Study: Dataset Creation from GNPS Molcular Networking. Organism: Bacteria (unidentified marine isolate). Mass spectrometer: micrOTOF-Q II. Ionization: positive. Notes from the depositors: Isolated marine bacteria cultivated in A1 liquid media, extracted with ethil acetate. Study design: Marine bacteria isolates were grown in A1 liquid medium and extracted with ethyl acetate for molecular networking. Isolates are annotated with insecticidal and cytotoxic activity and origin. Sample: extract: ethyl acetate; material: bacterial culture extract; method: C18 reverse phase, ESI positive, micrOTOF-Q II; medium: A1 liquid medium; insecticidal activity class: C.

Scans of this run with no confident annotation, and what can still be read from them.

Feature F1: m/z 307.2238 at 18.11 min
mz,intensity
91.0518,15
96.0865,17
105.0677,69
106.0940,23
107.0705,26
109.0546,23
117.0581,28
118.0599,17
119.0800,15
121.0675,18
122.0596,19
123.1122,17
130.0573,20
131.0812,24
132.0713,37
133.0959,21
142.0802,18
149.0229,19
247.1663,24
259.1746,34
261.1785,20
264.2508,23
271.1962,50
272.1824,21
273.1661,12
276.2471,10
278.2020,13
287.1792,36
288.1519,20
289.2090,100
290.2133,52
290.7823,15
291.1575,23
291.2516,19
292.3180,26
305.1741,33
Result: Losses from the precursor: H2O to 289.2090, H2O + NH3 to 272.1824, C2H6O to 261.1785. Fragments with one fitting formula: 133.0959 C5H13N2O2+, 119.0800 C4H11N2O2+. No formula scored well. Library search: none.

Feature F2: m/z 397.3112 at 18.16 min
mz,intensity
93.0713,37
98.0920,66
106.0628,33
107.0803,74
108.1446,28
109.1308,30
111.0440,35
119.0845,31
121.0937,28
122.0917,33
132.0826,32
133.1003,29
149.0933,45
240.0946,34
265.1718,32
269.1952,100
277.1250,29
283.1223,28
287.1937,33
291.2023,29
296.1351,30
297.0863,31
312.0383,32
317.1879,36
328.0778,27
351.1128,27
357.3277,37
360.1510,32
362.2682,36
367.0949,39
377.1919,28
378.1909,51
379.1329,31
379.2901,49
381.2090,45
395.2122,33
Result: Losses from the precursor: H2O + NH3 to 362.2682. Fragments with one fitting formula: 133.1003 C10H13+, 107.0803 C3H11N2O2+. No formula scored well. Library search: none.

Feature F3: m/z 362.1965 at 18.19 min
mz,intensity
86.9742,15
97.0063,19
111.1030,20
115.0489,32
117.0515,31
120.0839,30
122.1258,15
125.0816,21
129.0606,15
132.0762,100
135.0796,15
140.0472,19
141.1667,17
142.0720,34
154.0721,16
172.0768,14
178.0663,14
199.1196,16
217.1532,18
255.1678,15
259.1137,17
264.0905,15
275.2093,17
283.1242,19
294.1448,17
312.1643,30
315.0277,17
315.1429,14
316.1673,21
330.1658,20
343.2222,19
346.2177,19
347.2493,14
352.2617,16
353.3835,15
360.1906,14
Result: Losses from the precursor: CH4O to 330.1658. Fragments with one fitting formula: 115.0489 C4H7N2O2+. No formula scored well. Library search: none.

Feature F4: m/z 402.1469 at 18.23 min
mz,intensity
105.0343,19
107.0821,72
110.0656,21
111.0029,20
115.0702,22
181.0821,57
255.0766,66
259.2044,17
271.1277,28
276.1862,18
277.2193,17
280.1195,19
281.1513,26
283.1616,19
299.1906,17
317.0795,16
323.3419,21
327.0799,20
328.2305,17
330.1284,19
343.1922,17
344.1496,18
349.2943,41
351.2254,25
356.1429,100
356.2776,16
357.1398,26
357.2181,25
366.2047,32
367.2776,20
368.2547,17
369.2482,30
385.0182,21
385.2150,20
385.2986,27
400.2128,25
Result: No formula scored well. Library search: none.

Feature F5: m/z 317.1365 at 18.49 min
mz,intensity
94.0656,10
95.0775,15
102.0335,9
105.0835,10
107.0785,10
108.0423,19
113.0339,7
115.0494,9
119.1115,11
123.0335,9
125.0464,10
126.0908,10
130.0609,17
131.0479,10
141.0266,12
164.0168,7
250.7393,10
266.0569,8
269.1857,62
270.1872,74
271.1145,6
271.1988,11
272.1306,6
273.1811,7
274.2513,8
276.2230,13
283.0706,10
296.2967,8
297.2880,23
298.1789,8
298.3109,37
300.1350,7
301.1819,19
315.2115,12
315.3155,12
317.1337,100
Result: Fragments with one fitting formula: 102.0335 C7H4N+, 94.0656 C6H8N+. No formula scored well. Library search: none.

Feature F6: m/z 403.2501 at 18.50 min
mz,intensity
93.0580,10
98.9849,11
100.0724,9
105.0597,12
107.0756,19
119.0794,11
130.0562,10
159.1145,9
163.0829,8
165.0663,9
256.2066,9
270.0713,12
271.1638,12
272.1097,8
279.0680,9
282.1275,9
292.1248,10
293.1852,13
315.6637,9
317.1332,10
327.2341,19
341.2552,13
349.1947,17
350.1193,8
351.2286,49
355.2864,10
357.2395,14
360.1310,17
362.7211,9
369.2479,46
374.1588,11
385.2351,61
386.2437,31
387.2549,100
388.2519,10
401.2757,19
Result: The ion is C24H35O5+.

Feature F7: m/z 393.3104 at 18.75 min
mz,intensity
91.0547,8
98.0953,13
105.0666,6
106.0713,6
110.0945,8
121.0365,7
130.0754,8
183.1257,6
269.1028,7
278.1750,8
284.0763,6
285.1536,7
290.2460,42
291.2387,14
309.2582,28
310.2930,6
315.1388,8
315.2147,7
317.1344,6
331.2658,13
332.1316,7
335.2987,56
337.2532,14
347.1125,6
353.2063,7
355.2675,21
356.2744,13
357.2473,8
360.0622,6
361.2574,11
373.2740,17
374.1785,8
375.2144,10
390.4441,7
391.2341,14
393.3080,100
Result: Fragments with one fitting formula: 98.0953 C6H12N+, 91.0547 C7H7+. No formula scored well. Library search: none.

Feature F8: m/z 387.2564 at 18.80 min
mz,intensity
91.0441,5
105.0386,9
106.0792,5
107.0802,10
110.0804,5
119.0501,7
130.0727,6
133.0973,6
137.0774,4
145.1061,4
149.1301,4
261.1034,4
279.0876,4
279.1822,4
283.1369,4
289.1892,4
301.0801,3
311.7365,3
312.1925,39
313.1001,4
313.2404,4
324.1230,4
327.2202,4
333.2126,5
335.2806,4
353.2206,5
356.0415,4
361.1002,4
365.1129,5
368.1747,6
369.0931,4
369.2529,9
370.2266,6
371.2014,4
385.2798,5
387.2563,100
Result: Losses from the precursor: NH3 to 370.2266. Fragments with one fitting formula: 107.0802 C3H11N2O2+. No formula scored well. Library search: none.

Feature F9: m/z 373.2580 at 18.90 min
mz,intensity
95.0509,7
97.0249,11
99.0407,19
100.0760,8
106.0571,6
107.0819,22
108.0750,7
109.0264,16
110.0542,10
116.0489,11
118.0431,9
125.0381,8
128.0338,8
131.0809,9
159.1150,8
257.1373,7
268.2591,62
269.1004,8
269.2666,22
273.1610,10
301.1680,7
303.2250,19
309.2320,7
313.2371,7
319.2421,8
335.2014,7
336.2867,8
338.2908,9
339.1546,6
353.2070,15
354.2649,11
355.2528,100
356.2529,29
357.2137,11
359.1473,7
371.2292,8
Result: Fragments with one fitting formula: 128.0338 C5H6NO3+, 116.0489 C8H6N+, 100.0760 C5H10NO+. No formula scored well. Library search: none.

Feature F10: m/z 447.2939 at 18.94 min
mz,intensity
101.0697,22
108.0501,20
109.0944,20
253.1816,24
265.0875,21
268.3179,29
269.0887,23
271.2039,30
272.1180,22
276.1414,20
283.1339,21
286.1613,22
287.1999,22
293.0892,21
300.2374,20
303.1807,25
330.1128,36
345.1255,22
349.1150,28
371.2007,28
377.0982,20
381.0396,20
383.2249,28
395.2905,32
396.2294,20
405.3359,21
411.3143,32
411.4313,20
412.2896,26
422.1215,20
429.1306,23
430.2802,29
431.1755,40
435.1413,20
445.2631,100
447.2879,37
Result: Losses from the precursor: HCl to 411.3143. Fragments with one fitting formula: 101.0697 C4H9N2O+. No formula scored well. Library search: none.

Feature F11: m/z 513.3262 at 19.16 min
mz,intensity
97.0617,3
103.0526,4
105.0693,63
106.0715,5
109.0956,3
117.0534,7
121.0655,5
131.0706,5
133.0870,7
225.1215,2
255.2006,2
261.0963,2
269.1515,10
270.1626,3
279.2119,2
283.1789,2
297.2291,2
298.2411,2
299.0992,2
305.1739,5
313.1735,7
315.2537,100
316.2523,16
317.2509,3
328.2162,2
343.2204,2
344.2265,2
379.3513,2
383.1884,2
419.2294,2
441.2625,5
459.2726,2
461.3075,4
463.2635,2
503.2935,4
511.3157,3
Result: Fragments with one fitting formula: 117.0534 C5H9O3+, 105.0693 C8H9+. No formula scored well. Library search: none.

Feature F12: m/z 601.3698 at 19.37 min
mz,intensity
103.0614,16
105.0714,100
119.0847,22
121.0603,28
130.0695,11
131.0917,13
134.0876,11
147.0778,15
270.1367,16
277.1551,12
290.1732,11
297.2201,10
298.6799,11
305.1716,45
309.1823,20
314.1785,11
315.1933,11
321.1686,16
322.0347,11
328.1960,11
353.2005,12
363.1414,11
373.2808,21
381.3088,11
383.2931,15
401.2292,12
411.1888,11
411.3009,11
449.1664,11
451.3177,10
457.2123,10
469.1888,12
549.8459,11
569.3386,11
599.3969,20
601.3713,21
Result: Losses from the precursor: CH4O to 569.3386. Fragments with one fitting formula: 119.0847 C9H11+. No formula scored well. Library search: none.

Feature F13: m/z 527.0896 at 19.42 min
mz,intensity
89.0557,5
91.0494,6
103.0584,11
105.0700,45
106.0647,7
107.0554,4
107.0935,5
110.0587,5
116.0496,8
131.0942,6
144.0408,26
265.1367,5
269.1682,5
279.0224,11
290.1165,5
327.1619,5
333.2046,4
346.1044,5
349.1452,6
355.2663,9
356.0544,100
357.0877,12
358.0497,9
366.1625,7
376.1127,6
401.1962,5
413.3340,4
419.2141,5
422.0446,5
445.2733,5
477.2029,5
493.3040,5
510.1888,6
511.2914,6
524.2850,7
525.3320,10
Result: Fragments with one fitting formula: 116.0496 C8H6N+, 106.0647 C7H8N+, 105.0700 C8H9+. No formula scored well. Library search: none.

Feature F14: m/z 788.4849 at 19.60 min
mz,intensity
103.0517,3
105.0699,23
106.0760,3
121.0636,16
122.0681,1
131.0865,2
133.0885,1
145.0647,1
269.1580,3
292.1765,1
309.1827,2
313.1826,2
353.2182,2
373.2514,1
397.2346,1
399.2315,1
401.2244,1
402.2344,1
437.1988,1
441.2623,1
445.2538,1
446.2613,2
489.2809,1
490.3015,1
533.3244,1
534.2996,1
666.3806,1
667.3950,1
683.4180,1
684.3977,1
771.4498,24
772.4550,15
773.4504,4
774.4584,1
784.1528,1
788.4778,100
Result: Losses from the precursor: NH3 to 771.4498. Fragments with one fitting formula: 105.0699 C8H9+. No formula scored well. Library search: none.

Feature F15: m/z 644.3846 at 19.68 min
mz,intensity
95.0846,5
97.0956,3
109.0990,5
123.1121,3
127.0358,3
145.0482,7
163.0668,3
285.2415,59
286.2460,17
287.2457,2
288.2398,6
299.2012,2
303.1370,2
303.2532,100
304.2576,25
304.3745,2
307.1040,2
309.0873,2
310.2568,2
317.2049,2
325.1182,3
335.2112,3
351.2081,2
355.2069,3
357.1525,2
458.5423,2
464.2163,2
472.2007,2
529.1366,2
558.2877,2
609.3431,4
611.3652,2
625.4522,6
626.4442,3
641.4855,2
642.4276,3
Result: Best ion formula, uncertain: C29H58NO14+.
Peaks:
- 95.0846: C7H11+
- 145.0482: C6H9O4+
- 285.2415: C17H33O3+
- 303.2532: C17H35O4+
- 609.3431: C29H53O13+ loss of H2O + NH3

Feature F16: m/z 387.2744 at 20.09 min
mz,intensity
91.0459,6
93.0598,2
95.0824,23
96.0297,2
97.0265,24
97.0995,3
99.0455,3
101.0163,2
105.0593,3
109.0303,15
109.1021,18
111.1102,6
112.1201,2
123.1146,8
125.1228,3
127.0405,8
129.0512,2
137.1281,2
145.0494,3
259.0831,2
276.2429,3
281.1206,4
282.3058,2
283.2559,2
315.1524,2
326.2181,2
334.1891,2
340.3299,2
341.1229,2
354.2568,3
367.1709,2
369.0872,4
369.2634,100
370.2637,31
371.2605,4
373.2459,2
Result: Best ion formula, uncertain: C21H39O6+.
